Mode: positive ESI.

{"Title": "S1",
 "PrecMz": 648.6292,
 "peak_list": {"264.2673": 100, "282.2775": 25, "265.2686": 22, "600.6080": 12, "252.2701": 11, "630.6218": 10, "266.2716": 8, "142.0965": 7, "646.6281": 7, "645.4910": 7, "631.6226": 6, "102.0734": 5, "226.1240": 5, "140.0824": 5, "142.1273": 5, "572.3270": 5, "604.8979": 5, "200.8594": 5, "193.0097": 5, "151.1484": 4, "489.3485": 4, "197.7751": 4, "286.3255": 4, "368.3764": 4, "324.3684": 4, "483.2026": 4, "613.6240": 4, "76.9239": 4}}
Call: Ion formula probably C42H82NO3+. Retention 581 s.
Assigned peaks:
600.6080 = C41H78NO+
282.2775 = C18H36NO+
264.2673 = C18H34N+
151.1484 = C11H19+

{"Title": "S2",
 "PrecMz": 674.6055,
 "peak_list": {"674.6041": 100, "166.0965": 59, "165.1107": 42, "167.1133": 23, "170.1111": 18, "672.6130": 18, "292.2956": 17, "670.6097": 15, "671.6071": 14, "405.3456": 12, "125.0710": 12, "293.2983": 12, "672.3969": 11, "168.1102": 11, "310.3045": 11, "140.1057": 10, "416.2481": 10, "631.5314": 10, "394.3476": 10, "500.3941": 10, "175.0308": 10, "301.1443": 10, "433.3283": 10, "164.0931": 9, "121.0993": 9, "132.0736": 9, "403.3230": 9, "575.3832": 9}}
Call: Ion formula probably C41H81NNaO4+. This ion alone may not settle the call. Retention 601 s.

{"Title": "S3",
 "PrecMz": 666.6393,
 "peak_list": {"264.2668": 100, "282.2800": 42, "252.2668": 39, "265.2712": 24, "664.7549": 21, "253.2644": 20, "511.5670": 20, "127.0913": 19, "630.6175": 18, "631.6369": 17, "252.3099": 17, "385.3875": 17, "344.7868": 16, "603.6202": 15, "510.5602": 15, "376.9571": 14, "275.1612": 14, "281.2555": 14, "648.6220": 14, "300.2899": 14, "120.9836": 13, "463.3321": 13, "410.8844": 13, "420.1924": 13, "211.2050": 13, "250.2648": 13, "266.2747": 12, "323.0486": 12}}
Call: Ion formula probably C42H84NO4+. This scan alone may not settle the call. Much of the strong signal is not assigned to this ion. Retention 734 s.

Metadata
Sample origin: Homo sapiens
Acquired on: maXis
Treatment: culture in medium at set pH
Material: cystic fibrosis sputum
Dose: pH 6
Clinical group: cystic fibrosis
Data set: WinCF pH Experiment Dec 2015
